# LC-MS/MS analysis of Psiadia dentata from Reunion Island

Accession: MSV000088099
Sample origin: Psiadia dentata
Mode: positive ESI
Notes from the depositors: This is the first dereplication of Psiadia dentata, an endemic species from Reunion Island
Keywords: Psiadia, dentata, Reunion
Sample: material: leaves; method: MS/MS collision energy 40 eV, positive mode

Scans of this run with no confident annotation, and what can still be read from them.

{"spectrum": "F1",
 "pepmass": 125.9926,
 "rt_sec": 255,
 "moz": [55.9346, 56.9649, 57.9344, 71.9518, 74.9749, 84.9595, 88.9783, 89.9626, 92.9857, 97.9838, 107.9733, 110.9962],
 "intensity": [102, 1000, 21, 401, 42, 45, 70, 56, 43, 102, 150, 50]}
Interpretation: Reads as inorganic or metal-containing ion. (p = 0.80)

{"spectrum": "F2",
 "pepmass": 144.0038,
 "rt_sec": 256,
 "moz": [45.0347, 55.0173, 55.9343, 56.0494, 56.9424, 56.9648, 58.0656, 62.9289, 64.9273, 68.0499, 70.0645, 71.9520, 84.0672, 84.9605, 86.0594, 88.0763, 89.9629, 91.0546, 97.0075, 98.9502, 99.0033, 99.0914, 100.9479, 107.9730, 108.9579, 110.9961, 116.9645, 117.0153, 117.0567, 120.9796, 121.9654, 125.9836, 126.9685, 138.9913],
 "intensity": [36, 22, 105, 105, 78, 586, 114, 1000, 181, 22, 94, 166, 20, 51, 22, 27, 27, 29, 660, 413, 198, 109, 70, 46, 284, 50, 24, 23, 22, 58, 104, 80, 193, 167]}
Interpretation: Reads as inorganic or metal-containing ion. (p = 0.80)

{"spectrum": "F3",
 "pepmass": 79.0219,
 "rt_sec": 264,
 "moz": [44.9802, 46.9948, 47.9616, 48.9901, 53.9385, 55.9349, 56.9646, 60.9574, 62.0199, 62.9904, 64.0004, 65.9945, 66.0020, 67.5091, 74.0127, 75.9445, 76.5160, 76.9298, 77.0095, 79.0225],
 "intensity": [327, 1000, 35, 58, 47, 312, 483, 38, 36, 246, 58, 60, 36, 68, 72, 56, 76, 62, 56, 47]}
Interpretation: The ion is C2H7OS+. (p = 0.95).
Assigned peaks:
- 44.9802 CHS+ (loss of CH6O)
- 46.9948 CH3S+ (loss of CH4O)
- 62.9904 CH3OS+ (loss of CH4)
- 79.0225 precursor

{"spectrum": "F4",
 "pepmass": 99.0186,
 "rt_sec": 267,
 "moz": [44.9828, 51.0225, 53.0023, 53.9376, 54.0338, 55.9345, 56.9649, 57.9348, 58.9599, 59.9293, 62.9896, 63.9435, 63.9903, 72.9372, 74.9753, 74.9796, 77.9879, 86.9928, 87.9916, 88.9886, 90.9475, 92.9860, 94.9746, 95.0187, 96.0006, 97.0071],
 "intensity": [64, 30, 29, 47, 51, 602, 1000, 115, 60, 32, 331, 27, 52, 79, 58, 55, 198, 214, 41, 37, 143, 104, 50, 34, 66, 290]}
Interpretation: Reads as inorganic or metal-containing ion. (p = 0.80)

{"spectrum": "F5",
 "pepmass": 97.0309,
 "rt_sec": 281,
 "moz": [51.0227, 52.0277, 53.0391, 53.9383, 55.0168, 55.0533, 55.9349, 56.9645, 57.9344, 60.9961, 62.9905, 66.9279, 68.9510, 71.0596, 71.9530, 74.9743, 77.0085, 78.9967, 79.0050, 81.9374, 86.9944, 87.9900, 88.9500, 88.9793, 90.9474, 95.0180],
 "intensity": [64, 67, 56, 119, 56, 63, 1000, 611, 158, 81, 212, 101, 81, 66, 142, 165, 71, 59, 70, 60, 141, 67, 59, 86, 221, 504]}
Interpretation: The ion is C2H9O2S+. This ion alone may not settle the call. Some main peaks are unassigned, so the spectrum may be mixed.

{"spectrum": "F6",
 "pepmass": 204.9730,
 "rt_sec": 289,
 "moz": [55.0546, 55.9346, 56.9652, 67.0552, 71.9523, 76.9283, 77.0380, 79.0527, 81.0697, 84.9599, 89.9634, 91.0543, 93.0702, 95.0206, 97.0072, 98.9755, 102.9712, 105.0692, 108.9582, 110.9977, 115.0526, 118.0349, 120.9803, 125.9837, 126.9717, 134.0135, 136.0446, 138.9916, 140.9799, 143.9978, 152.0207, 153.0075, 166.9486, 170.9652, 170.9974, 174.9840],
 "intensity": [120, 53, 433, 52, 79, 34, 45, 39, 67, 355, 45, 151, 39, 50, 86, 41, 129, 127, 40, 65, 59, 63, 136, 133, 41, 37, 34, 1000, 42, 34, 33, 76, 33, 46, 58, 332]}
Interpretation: Likely calcium adduct ion: CaC4H7NO4S+. (p = 0.69)

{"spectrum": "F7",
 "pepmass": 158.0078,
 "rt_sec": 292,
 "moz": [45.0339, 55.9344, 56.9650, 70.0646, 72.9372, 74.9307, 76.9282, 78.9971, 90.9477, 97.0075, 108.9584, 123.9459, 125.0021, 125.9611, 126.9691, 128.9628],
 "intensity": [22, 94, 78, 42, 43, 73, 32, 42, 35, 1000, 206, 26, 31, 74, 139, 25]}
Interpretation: Likely calcium adduct ion: CaC2H9NO3Na+. (p = 0.53)

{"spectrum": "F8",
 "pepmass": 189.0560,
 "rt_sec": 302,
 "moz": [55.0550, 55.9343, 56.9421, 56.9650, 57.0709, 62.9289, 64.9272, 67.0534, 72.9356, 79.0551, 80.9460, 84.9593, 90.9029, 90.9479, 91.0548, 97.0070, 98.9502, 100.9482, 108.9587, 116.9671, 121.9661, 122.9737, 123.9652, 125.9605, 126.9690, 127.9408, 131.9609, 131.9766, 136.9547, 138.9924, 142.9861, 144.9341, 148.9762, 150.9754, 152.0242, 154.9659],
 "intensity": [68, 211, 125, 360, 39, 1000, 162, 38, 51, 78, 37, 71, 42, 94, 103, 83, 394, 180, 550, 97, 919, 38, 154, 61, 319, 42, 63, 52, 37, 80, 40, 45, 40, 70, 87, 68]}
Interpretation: Likely iron adduct ion: FeC7H17O2+. A better scan would help confirm this. (p = 0.90)

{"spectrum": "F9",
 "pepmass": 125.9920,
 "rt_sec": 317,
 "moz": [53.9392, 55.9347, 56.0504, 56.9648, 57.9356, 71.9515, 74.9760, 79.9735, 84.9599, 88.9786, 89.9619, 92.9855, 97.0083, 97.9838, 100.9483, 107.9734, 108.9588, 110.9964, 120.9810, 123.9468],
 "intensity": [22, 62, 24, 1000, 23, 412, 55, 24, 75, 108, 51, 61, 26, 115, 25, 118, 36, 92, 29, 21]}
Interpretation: Reads as inorganic or metal-containing ion. (p = 0.80)

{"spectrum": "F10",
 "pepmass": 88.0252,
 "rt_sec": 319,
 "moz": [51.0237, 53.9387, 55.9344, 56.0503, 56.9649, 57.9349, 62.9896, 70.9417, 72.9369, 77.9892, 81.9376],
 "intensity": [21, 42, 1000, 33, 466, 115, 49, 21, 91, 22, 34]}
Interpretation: Reads as inorganic or metal-containing ion. (p = 0.80)

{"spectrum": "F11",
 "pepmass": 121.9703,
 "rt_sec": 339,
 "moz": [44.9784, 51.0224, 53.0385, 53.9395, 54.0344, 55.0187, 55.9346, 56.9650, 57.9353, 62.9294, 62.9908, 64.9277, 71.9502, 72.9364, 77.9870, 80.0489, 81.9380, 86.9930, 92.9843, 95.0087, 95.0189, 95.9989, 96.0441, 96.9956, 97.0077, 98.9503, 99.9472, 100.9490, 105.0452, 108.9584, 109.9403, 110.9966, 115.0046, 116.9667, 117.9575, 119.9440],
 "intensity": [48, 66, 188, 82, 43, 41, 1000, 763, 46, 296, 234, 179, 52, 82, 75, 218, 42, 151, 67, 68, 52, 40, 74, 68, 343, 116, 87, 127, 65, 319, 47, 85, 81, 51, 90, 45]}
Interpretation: Reads as inorganic or metal-containing ion. (p = 0.80)

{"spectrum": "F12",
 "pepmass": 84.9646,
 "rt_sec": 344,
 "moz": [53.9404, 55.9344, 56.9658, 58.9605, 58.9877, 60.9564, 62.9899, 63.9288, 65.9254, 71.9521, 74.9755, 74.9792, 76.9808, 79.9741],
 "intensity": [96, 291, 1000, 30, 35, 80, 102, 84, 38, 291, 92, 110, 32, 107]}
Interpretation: Reads as inorganic or metal-containing ion. (p = 0.80)

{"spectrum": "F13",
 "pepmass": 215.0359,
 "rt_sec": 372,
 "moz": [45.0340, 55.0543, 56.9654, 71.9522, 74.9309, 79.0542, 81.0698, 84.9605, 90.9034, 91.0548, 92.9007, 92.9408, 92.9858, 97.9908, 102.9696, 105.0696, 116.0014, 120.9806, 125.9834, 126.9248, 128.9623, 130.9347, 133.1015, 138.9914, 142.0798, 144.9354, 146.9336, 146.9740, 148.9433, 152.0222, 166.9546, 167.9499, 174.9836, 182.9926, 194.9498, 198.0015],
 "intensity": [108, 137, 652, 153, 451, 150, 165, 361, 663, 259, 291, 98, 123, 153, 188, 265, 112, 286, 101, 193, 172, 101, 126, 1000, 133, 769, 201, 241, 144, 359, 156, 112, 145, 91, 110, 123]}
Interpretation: Reads as inorganic or metal-containing ion. (p = 0.65)

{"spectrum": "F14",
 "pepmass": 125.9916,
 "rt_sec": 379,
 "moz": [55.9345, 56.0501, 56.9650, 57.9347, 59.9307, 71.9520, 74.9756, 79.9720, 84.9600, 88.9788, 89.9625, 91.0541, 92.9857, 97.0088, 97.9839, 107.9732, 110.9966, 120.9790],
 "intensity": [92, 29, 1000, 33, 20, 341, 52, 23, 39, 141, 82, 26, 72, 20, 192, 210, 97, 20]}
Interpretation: Reads as inorganic or metal-containing ion. (p = 0.80)

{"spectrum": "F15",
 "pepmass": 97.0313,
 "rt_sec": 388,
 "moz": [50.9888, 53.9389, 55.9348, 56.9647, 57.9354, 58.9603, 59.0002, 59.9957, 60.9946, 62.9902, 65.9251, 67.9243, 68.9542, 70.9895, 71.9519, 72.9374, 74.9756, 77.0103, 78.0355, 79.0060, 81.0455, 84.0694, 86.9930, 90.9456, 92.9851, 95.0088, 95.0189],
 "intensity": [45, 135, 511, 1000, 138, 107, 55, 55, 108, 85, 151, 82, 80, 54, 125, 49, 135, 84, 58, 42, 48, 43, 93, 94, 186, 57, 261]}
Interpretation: Tentative composition C2H9O2S+. This ion alone may not settle the call. Some main peaks are unassigned, so the spectrum may be mixed.
